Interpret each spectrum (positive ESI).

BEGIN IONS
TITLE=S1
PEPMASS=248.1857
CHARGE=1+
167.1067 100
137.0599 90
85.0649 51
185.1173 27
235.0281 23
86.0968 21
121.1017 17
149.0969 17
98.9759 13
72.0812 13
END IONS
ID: Ion formula probably C12H26NO4+. (p = 0.80). RT = 1.3 min.
Peak assignments: 85.0649 C5H9O+; 149.0969 C10H13O+ (loss of C2H13NO3); 167.1067 C10H15O2+ (loss of C2H11NO2); 185.1173 C10H17O3+ (loss of C2H9NO)

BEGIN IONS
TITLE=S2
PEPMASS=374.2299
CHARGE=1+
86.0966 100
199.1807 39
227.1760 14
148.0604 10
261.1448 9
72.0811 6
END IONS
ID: Tentatively Ile-Ile-Glu, CCC(C)C(N)C(=O)NC(C(=O)NC(CCC(=O)O)C(=O)O)C(C)CC or a related isomer (C17H31N3O6, [M+H]+). (p = 0.51). RT = 1.4 min.
Ranked candidates for C17H31N3O6 [M+H]+: Ile-Ile-Glu, CCC(C)C(N)C(=O)NC(C(=O)NC(CCC(=O)O)C(=O)O)C(C)CC: 0.17; Leu-Leu-Glu, CC(C)CC(N)C(=O)NC(CC(C)C)C(=O)NC(CCC(=O)O)C(=O)O: 0.10; Ile-Leu-Glu, CCC(C)C(N)C(=O)NC(CC(C)C)C(=O)NC(CCC(=O)O)C(=O)O: 0.07; Leu-Ile-Glu, CCC(C)C(NC(=O)C(N)CC(C)C)C(=O)NC(CCC(=O)O)C(=O)O: 0.05; something else: 0.61
Peak assignments: 72.0811 C4H10N+; 86.0966 C5H12N+; 148.0604 C5H10NO4+; 199.1807 C11H23N2O+; 227.1760 C12H23N2O2+; 261.1448 C11H21N2O5+

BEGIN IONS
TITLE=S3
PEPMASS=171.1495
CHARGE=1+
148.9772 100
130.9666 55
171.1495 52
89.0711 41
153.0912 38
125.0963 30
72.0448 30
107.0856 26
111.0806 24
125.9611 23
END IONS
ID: Ion formula probably C9H19N2O+. A better scan would help confirm this. RT = 1.5 min

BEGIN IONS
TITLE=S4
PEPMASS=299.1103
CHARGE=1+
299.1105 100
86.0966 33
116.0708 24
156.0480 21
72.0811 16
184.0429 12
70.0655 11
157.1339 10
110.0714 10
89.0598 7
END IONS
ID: Fragments with one fitting formula: 116.0708 C5H10NO2+, 89.0598 C4H9O2+, 86.0966 C5H12N+, 72.0811 C4H10N+, 70.0655 C4H8N+. No confident formula. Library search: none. RT = 1.5 min

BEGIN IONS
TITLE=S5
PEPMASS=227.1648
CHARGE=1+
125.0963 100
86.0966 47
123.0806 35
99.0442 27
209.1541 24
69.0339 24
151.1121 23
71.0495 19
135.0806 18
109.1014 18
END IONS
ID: Losses from the precursor: H2O to 209.1541. Fragments with one fitting formula: 151.1121 C10H15O+, 125.0963 C8H13O+, 123.0806 C8H11O+, 109.1014 C8H13+, 99.0442 C5H7O2+, 71.0495 C4H7O+, 69.0339 C4H5O+. No confident formula. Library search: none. RT = 1.5 min

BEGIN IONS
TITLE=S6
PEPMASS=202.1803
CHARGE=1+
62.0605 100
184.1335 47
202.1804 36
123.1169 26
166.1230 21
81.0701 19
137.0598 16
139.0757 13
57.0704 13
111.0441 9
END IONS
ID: Likely formula C11H23NO2 ([M+H]+, ion C11H24NO2+). (p = 0.88). RT = 1.5 min.
Ranked candidates for C11H23NO2 [M+H]+: N-(2-hydroxyethyl)nonanamide, CCCCCCCCC(=O)NCCO: 0.43; 4-Hydroxy-1-(2-hydroxyethyl)-2,2,6,6-tetramethylpiperidine, CC1(C)CC(O)CC(C)(C)N1CCO: 0.07; N-(2-hydroxyethyl)-7-methyloctanamide, CC(C)CCCCCC(=O)NCCO: 0.05; something else: 0.45
Peak assignments: 57.0704 C4H9+; 62.0605 C2H8NO+; 81.0701 C6H9+; 123.1169 C9H15+ (loss of C2H9NO2); 202.1804 C11H24NO2+ precursor

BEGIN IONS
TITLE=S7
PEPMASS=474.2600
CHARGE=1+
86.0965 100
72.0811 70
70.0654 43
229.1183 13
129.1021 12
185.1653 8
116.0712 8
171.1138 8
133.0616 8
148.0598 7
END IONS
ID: Fragments with one fitting formula: 116.0712 C5H10NO2+, 86.0965 C5H12N+, 72.0811 C4H10N+, 70.0654 C4H8N+. Tentative formulas, best first: C25H36N3O6+ (82% of fragment height). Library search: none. RT = 1.1 min

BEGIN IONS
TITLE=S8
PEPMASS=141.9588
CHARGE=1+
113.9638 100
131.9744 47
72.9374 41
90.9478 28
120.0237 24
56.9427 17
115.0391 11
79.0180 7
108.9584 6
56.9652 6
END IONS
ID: Likely inorganic or metal-containing ion. (p = 0.80). RT = 1.4 min

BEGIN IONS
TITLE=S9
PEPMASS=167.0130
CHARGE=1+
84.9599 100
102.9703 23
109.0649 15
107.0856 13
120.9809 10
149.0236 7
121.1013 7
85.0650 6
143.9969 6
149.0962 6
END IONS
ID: Probably not a sample metabolite as such: calcium adduct ion, CaC5H7N2O2+. (p = 0.54). RT = 1.4 min

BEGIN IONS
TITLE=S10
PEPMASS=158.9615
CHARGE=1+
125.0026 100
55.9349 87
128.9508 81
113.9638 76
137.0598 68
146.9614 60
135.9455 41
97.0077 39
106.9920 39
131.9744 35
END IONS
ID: Likely inorganic or metal-containing ion. (p = 0.80). RT = 1.3 min

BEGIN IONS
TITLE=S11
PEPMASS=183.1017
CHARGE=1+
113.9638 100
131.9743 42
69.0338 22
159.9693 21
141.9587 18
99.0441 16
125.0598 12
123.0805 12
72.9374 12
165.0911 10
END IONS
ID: Ion formula probably C10H15O3+. Much of the strong signal is not assigned to this ion. RT = 1.3 min

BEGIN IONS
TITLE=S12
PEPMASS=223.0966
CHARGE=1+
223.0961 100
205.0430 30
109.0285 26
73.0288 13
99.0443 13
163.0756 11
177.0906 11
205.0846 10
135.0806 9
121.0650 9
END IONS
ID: Losses from the precursor: CH2O2 to 177.0906, C2H4O2 to 163.0756. Fragments with one fitting formula: 135.0806 C9H11O+, 121.0650 C8H9O+, 109.0285 C6H5O2+, 99.0443 C5H7O2+, 73.0288 C3H5O2+. No confident formula. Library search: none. RT = 1.6 min

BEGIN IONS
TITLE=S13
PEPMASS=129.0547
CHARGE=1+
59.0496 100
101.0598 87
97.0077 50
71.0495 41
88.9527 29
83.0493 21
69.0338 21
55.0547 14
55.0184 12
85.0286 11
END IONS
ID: Likely formula C6H8O3 ([M+H]+, ion C6H9O3+). (p = 0.73). RT = 1.1 min.
Ranked candidates for C6H8O3 [M+H]+: 4-methoxy-2-methyl-2H-furan-5-one, COC1=CC(C)OC1=O: 0.08; COC1=C(C)OCC1=O (in silico): 0.06; something else: 0.86
Peak assignments: 55.0184 C3H3O+ (loss of C3H6O2); 55.0547 C4H7+ (loss of C2H2O3); 59.0496 C3H7O+ (loss of C3H2O2); 69.0338 C4H5O+ (loss of C2H4O2); 71.0495 C4H7O+ (loss of C2H2O2); 83.0493 C5H7O+ (loss of CH2O2); 85.0286 C4H5O2+ (loss of C2H4O); 101.0598 C5H9O2+ (loss of CO)

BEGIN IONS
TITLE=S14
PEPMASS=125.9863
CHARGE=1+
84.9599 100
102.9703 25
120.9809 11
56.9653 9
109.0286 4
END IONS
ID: Probably not a sample metabolite as such: calcium adduct ion, CaC3H4NO2+. (p = 0.65). RT = 1.3 min

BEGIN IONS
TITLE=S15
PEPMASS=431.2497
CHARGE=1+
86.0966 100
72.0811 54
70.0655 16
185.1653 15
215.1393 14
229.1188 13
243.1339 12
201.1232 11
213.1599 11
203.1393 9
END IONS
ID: Tentatively CCC(C)C(N)C(=O)NC(C)C(=O)NC(C(=O)NC(CCC(=O)O)C(=O)O)C(C)C or a related isomer (C19H34N4O7, [M+H]+). (p = 0.51). RT = 1.6 min.
Peak assignments: 70.0655 C4H8N+; 72.0811 C4H10N+; 86.0966 C5H12N+; 185.1653 C10H21N2O+; 201.1232 C9H17N2O3+; 203.1393 C9H19N2O3+; 213.1599 C11H21N2O2+; 215.1393 C10H19N2O3+; 229.1188 C10H17N2O4+; 243.1339 C11H19N2O4+

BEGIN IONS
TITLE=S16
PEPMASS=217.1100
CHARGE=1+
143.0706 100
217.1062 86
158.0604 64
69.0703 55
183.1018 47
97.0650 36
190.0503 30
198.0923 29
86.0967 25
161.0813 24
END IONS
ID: Fragments with one fitting formula: 97.0650 C6H9O+, 86.0967 C5H12N+, 69.0703 C5H9+. No confident formula. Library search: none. RT = 1.5 min

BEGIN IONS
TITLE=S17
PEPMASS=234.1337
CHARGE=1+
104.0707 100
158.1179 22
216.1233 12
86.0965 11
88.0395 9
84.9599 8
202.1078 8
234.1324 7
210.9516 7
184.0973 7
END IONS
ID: [M+H]+ of C10H19NO5; best candidate, uncertain: Methyl pantothenate, COC(=O)CCNC(=O)C(O)C(C)(C)CO. (p = 0.60). RT = 1.5 min.
Ranked candidates for C10H19NO5 [M+H]+: Methyl pantothenate, COC(=O)CCNC(=O)C(O)C(C)(C)CO: 0.60; something else: 0.40
Peak assignments: 86.0965 C5H12N+; 88.0395 C3H6NO2+; 104.0707 C4H10NO2+; 158.1179 C8H16NO2+ (loss of C2H4O3); 184.0973 C9H14NO3+ (loss of CH6O2); 202.1078 C9H16NO4+ (loss of CH4O); 216.1233 C10H18NO4+ (loss of H2O); 234.1324 C10H20NO5+ precursor

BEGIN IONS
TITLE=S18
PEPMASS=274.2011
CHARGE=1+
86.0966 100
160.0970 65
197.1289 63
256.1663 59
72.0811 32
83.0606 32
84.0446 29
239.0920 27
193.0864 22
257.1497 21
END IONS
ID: Ion formula probably C14H28NO4+. (p = 0.61). RT = 1.6 min.
Peak assignments: 72.0811 C4H10N+; 84.0446 C4H6NO+; 86.0966 C5H12N+; 160.0970 C7H14NO3+

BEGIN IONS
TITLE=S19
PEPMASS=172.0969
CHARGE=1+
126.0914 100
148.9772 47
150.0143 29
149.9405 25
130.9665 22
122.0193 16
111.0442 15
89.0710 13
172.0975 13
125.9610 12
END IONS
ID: Likely formula C8H13NO3 ([M+H]+, ion C8H14NO3+). Much of the strong signal is not assigned to this ion. RT = 1.3 min

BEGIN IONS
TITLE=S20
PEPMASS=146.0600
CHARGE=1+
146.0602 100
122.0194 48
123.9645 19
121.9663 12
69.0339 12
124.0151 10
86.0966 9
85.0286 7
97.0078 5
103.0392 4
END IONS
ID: The ion is C9H8NO+. A better scan would help confirm this. RT = 1.1 min

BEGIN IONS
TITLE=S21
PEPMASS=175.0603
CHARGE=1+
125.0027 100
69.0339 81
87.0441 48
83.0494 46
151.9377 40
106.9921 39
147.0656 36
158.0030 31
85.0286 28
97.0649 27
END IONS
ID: The ion is C7H11O5+. (p = 0.99). RT = 1.4 min.
Ranked candidates: O=COC1COC2C(O)COC12 as [M+H]+: 0.29; O=COC(CO)C1OCC(O)C1O as [M+H-H2O]+: 0.06; [2-(3,4-dihydroxyoxolan-2-yl)-2-hydroxyethyl] formate, O=COCC(O)C1OCC(O)C1O as [M+H-H2O]+: 0.03; something else: 0.62
Peak assignments: 69.0339 C4H5O+; 83.0494 C5H7O+ (loss of C2H4O4); 85.0286 C4H5O2+ (loss of C3H6O3); 87.0441 C4H7O2+ (loss of C3H4O3); 97.0649 C6H9O+ (loss of CH2O4); 147.0656 C6H11O4+ (loss of CO)

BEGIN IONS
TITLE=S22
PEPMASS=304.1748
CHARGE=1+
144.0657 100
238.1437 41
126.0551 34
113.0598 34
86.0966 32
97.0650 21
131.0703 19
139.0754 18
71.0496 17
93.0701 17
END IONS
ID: Ion formula probably C14H26NO6+. (p = 0.88). RT = 1.4 min.
Ranked candidates for C14H25NO6 [M+H]+: CC(=O)NC1C(OC2CCCCC2)OC(CO)C(O)C1O: 0.05; CCCCC(=O)NC1C(C(O)CO)OC2OC(C)(C)OC21: 0.04; CC(C)CC(=O)NC1C(C(O)CO)OC2OC(C)(C)OC21: 0.03; something else: 0.88
Peak assignments: 71.0496 C4H7O+; 86.0966 C5H12N+; 93.0701 C7H9+; 97.0650 C6H9O+; 113.0598 C6H9O2+; 126.0551 C6H8NO2+; 131.0703 C6H11O3+; 139.0754 C8H11O2+; 144.0657 C6H10NO3+; 238.1437 C13H20NO3+ (loss of CH6O3)

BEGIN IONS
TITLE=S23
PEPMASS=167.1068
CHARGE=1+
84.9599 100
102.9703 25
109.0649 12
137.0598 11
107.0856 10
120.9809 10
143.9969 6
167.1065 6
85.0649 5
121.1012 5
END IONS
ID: Likely formula C10H14O2 ([M+H]+, ion C10H15O2+). Much of the strong signal is not assigned to this ion. RT = 1.3 min

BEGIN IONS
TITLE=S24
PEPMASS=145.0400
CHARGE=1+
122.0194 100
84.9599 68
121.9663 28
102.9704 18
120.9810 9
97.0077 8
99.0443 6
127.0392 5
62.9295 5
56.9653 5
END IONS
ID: No confident formula. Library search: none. RT = 1.4 min

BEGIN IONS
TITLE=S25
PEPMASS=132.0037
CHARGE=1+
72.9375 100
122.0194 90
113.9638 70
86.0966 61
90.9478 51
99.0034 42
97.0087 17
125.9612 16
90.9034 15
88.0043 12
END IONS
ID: No confident formula. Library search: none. RT = 1.2 min

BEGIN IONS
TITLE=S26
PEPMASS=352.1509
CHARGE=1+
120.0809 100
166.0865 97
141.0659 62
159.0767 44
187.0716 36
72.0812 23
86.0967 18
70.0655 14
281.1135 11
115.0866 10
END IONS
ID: Tentatively Ala-Asp-Phe, CC(N)C(=O)NC(CC(=O)O)C(=O)NC(Cc1ccccc1)C(=O)O or a related isomer (C16H21N3O6, [M+H]+). (p = 0.66). RT = 1.4 min.
Ranked candidates for C16H21N3O6 [M+H]+: Ala-Asp-Phe, CC(N)C(=O)NC(CC(=O)O)C(=O)NC(Cc1ccccc1)C(=O)O: 0.66; something else: 0.34
Peak assignments: 70.0655 C4H8N+; 72.0812 C4H10N+; 86.0967 C5H12N+; 115.0866 C5H11N2O+; 120.0809 C8H10N+; 141.0659 C6H9N2O2+; 159.0767 C6H11N2O3+; 166.0865 C9H12NO2+; 187.0716 C7H11N2O4+; 281.1135 C13H17N2O5+ (loss of C3H5NO)

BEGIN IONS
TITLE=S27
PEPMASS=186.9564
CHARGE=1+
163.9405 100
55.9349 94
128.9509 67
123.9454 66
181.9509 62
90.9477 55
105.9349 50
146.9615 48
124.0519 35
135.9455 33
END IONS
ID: Likely inorganic or metal-containing ion. (p = 0.80). RT = 1.1 min

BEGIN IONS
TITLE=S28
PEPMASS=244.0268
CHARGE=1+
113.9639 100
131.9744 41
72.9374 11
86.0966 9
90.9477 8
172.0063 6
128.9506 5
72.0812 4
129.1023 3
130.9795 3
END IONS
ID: Likely inorganic or metal-containing ion. (p = 0.80). RT = 1.1 min

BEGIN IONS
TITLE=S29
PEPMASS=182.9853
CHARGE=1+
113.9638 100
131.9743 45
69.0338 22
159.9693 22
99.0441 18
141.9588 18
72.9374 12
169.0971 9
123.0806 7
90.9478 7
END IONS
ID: Probably not a sample metabolite as such: iron adduct ion, FeC5H7N2O2+. A better scan would help confirm this. (p = 0.92). RT = 1.1 min

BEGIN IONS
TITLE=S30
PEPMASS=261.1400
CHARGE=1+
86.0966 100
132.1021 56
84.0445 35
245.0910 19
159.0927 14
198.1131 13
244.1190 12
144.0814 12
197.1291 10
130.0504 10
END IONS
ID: Fragments with one fitting formula: 132.1021 C6H14NO2+, 86.0966 C5H12N+, 84.0445 C4H6NO+. No confident formula. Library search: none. RT = 1.2 min

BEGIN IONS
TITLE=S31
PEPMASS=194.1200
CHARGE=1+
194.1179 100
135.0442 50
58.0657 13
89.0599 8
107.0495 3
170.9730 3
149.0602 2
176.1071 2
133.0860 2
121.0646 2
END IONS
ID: Likely formula C11H15NO2 ([M+H]+, ion C11H16NO2+). (p = 0.81). RT = 1.2 min.
Ranked candidates for C11H15NO2 [M+H]+: Butyl 4-aminobenzoate, CCCCOC(=O)c1ccc(N)cc1: 0.20; pentyl pyridine-4-carboxylate, CCCCCOC(=O)c1ccncc1: 0.04; something else: 0.76
Peak assignments: 58.0657 C3H8N+; 107.0495 C7H7O+ (loss of C4H9NO); 135.0442 C8H7O2+ (loss of C3H9N); 149.0602 C9H9O2+ (loss of C2H7N); 176.1071 C11H14NO+ (loss of H2O); 194.1179 C11H16NO2+ precursor

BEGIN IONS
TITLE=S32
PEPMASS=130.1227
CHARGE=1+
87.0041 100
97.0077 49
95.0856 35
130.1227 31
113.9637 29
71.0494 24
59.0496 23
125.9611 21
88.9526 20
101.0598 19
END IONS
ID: The ion is C7H16NO+. Much of the strong signal is not assigned to this ion. RT = 1.3 min

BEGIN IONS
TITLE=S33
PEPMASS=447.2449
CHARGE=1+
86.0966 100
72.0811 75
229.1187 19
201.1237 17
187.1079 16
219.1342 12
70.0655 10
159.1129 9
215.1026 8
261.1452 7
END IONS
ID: Likely formula C19H34N4O8 ([M+H]+, ion C19H35N4O8+). (p = 0.81). RT = 1.5 min.
Peak assignments: 70.0655 C4H8N+; 72.0811 C4H10N+; 86.0966 C5H12N+; 187.1079 C8H15N2O3+; 201.1237 C9H17N2O3+; 215.1026 C9H15N2O4+; 219.1342 C9H19N2O4+; 229.1187 C10H17N2O4+; 261.1452 C11H21N2O5+

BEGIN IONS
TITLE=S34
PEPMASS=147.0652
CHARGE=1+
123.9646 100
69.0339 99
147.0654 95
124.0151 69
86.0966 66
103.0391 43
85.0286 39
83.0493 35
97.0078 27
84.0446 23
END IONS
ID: Losses from the precursor: CH2O2 + H2O to 83.0493. Fragments with one fitting formula: 103.0391 C4H7O3+, 85.0286 C4H5O2+, 84.0446 C4H6NO+, 83.0493 C5H7O+, 69.0339 C4H5O+. No confident formula. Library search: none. RT = 1.0 min

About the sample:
Source given for the study: environmental samples
Instrument: Q Exactive
Preparation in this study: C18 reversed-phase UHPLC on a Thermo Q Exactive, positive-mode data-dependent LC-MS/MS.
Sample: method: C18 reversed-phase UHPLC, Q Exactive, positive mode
Project: EMP 500 Metabolomics
Keywords: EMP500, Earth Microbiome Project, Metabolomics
